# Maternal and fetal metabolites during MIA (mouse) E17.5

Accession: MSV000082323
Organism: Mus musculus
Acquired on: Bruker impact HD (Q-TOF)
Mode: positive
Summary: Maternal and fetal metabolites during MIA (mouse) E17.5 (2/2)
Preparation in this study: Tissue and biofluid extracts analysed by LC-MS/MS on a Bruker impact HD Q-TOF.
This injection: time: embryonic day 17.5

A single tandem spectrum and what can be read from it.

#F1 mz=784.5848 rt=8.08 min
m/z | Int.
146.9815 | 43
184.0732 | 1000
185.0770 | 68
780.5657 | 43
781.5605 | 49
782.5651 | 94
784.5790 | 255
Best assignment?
Probably PC 36:3, C44H82NO8P, as [M+H]+.
Peak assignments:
184.0732 C5H15NO4P+
784.5790 C44H83NO8P+ (precursor)
